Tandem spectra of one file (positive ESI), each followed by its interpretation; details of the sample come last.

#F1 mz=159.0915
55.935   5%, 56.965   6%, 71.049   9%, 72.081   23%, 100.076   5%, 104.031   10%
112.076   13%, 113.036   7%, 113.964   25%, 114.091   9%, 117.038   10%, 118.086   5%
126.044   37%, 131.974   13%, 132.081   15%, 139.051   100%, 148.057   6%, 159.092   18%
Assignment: Ion formula probably C10H11N2+. A better scan would help confirm this. Much of the strong signal is not assigned to this ion. Eluted at 47 s.

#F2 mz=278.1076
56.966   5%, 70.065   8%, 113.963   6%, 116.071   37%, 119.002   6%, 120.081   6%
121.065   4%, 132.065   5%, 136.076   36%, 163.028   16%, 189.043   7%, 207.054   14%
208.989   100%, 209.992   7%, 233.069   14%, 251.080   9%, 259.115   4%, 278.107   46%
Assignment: By mass alone: 70.065 C4H8N+. Eluted at 47 s.

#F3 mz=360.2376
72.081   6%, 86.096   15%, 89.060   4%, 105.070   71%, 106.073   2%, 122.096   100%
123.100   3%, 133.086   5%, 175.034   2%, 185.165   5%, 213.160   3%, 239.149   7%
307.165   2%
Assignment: Ion formula probably C18H34NO6+. Eluted at 49 s.
Annotated peaks: 89.060 C4H9O2+; 105.070 C8H9+; 239.149 C10H23O6+ loss of C8H11N

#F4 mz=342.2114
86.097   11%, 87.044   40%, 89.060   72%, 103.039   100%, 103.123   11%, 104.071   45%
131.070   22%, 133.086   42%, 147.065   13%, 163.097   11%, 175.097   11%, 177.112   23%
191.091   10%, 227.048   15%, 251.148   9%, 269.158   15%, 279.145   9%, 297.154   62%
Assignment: Composition C14H32NO8+; not identified further. A better scan would help confirm this. Eluted at 50 s.
Annotated peaks: 87.044 C4H7O2+; 89.060 C4H9O2+; 103.039 C4H7O3+; 131.070 C6H11O3+; 147.065 C6H11O4+ loss of C8H21NO4; 163.097 C7H15O4+ loss of C7H17NO4; 175.097 C8H15O4+ loss of C6H17NO4; 177.112 C8H17O4+ loss of C6H15NO4; 251.148 C11H23O6+ loss of C3H9NO2; 269.158 C11H25O7+ loss of C3H7NO; 279.145 C12H23O7+ loss of C2H9NO; 297.154 C12H25O8+ loss of C2H7N

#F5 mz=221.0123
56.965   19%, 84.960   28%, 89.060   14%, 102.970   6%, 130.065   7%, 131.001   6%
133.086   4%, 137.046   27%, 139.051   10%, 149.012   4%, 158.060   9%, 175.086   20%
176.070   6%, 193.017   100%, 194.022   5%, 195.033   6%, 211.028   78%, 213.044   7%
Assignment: Likely calcium adduct ion: CaC9H9O4+. Eluted at 51 s.

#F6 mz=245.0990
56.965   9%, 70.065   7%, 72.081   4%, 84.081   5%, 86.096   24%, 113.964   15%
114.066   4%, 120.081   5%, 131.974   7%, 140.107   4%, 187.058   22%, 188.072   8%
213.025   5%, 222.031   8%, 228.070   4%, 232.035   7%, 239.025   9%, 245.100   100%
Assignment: By mass alone: 120.081 C8H10N+, 86.096 C5H12N+, 84.081 C5H10N+. Possible markers: 120.081 (phenylalanine immonium), 86.096 (leucine or isoleucine immonium), 84.081 (lysine or pipecolate immonium). Eluted at 52 s.

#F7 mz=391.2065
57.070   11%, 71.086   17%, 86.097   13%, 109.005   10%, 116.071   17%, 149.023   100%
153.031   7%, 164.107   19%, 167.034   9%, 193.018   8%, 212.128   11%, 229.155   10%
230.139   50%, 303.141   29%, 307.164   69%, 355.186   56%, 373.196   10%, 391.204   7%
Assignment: C17H31N2O8+; most likely C17H30N2O8 as [M+H]+. No structure assigned. Class: Carboxylic acids and derivatives. A better scan would help confirm this. Eluted at 52 s.
Annotated peaks: 57.070 C4H9+; 71.086 C5H11+; 86.097 C5H12N+; 116.071 C5H10NO2+; 149.023 C8H5O3+; 164.107 C10H14NO+; 167.034 C8H7O4+; 212.128 C11H18NO3+ loss of C6H13NO5; 229.155 C11H21N2O3+ loss of C6H10O5; 230.139 C11H20NO4+ loss of C6H11NO4; 307.164 C16H23N2O4+ loss of CH8O4; 355.186 C17H27N2O6+ loss of 2 H2O; 373.196 C17H29N2O7+ loss of H2O; 391.204 precursor
Structure candidates for C17H30N2O8 [M+H]+, most likely first: CC(C)CC(NCC(=O)C(O)C(O)C(O)CO)C(=O)N1CCCC1C(=O)O (in silico) 0.13; other 0.87

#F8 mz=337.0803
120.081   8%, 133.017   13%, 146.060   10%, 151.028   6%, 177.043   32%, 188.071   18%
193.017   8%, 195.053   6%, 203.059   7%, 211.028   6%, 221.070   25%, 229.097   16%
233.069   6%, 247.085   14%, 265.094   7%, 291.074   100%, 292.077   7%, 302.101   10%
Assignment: Likely metal adduct ion. Eluted at 52 s.

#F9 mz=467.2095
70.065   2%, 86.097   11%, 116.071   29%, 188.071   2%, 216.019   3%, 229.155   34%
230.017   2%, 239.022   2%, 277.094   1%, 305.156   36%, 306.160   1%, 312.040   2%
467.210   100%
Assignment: Precursor loses C6H10O5 to 305.156. By mass alone: 116.071 C5H10NO2+, 86.097 C5H12N+, 70.065 C4H8N+. Possible markers: 86.097 (leucine or isoleucine immonium). Eluted at 52 s.

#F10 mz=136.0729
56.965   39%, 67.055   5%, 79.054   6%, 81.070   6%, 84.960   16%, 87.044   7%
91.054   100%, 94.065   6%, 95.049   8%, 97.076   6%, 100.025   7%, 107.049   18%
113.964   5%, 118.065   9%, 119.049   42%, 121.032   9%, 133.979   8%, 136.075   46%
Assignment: Composition C6H11NNaO+; not identified further. This ion alone may not settle the call. Eluted at 53 s.

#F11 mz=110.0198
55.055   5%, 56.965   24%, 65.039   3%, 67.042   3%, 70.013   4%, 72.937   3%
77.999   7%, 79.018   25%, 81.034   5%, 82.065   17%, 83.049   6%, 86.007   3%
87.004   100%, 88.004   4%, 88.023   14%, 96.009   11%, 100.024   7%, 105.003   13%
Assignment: Likely magnesium adduct ion: MgC2H4N3O+. A better scan would help confirm this. Eluted at 53 s.

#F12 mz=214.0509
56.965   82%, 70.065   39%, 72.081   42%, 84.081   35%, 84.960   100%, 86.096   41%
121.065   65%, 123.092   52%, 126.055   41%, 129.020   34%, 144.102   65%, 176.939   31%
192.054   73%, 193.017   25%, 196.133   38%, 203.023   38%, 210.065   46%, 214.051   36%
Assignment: Composition C7H13NNaO3S+; not identified further. This ion alone may not settle the call. Eluted at 54 s.

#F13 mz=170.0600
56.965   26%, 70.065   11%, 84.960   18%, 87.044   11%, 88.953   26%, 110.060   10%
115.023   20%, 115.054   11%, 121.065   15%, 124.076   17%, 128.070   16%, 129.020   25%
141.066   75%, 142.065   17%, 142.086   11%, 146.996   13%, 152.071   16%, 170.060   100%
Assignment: Ion formula probably C11H8NO+. A better scan would help confirm this. Much of the strong signal is not assigned to this ion. Eluted at 54 s.

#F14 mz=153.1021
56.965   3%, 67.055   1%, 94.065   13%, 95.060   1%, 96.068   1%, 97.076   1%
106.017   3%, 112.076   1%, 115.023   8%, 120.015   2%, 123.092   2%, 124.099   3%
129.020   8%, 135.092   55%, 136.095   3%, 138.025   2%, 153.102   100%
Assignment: C8H13N2O+; most likely C8H12N2O as [M+H]+. No structure assigned. Eluted at 54 s.
Annotated peaks: 94.065 C6H8N+ loss of C2H5NO; 123.092 C7H11N2+ loss of CH2O; 135.092 C8H11N2+ loss of H2O; 153.102 precursor

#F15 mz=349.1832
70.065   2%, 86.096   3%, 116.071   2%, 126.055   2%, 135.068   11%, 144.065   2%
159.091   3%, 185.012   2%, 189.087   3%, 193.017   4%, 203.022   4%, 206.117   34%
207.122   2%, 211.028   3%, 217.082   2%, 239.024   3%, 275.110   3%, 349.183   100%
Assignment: Composition C14H30NaO8+; not identified further. This ion alone may not settle the call. Eluted at 54 s.

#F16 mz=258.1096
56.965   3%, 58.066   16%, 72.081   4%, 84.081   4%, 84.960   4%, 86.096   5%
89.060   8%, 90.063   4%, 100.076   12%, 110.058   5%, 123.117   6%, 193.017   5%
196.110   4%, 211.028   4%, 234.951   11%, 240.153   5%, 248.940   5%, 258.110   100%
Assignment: C13H17NNaO3+; most likely C13H17NO3 as [M+Na]+. No structure assigned. This ion alone may not settle the call. Eluted at 56 s.
Annotated peaks: 58.066 C3H8N+; 72.081 C4H10N+ loss of C9H7NaO3; 84.081 C5H10N+ loss of C8H7NaO3; 86.096 C5H12N+ loss of C8H5NaO3; 100.076 C5H10NO+ loss of C8H7NaO2; 110.058 C4H9NNaO+ loss of C9H8O2; 123.117 C9H15+ loss of C4H2NNaO3; 196.110 C12H15NNa+ loss of CH2O3; 258.110 precursor

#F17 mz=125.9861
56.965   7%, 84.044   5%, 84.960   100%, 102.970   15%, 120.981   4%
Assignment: Likely calcium adduct ion: CaC3H4NO2+. Eluted at 56 s.

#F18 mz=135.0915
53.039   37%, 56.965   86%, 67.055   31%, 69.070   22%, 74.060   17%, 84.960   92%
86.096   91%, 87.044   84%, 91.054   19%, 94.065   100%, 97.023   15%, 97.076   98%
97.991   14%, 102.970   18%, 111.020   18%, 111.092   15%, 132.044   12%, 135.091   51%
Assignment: Composition C8H11N2+; not identified further. Much of the strong signal is not assigned to this ion. Eluted at 56 s.

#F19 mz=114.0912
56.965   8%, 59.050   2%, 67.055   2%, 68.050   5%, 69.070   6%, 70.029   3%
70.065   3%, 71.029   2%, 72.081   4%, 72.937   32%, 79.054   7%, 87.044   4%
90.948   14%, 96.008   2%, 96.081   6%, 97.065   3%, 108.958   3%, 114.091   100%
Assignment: Ion formula probably C6H12NO+. Eluted at 57 s.

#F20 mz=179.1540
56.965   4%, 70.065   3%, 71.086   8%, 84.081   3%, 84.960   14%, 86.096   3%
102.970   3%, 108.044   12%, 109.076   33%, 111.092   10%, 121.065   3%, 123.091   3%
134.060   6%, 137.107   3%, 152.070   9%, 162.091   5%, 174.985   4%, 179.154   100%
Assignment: Ion formula probably C11H19N2+. Eluted at 57 s.

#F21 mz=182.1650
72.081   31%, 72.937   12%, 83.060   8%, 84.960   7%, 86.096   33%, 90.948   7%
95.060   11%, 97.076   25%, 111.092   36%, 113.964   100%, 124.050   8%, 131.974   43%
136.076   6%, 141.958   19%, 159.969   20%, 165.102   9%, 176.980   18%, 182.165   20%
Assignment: Ion formula probably C10H20N3+. This spectrum alone may not be enough to confirm it. Much of the strong signal is not assigned to this ion. Eluted at 57 s.

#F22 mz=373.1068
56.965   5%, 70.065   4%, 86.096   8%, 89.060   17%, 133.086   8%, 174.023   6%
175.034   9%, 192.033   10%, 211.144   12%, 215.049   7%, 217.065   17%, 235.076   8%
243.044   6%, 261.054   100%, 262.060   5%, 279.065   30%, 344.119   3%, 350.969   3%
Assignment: By mass alone: 89.060 C4H9O2+, 86.096 C5H12N+. Possible markers: 89.060 (polyethylene glycol unit). Ranked ion formulas (unconfirmed): C15H21N2O7S+, score 0.16. Eluted at 58 s.

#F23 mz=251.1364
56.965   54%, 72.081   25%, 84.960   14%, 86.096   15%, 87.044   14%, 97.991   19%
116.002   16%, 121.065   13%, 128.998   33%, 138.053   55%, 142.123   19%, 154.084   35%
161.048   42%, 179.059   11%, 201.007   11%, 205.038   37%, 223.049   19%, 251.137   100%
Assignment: C11H20N2NaO3+; most likely C11H20N2O3 as [M+Na]+. No structure assigned. Eluted at 58 s.

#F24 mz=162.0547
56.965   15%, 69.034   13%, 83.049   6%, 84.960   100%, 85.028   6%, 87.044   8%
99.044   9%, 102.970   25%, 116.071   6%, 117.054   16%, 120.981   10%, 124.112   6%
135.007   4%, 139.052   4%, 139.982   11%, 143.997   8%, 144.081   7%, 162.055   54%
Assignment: Ion formula probably C9H8NO2+. A better scan would help confirm this. Much of the strong signal is not assigned to this ion. Eluted at 58 s.

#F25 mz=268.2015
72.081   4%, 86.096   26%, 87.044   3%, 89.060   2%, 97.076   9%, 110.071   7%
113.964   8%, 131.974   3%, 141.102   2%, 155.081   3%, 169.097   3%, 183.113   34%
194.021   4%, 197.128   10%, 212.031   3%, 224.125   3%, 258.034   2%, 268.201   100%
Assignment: C14H26N3O2+; most likely C14H25N3O2 as [M+H]+. No structure assigned. Eluted at 58 s.
Annotated peaks: 72.081 C4H10N+ loss of C10H16N2O2; 86.096 C5H12N+ loss of C9H14N2O2; 87.044 C4H7O2+ loss of C10H19N3; 97.076 C5H9N2+ loss of C9H17NO2; 110.071 C5H8N3+ loss of C9H18O2; 141.102 C7H13N2O+ loss of C7H13NO; 155.081 C7H11N2O2+ loss of C7H15N; 169.097 C8H13N2O2+ loss of C6H13N; 183.113 C9H15N2O2+ loss of C5H11N; 197.128 C10H17N2O2+ loss of C4H9N; 268.201 precursor

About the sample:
Organism or sample type: Homo sapiens
MS platform: Q Exactive
Study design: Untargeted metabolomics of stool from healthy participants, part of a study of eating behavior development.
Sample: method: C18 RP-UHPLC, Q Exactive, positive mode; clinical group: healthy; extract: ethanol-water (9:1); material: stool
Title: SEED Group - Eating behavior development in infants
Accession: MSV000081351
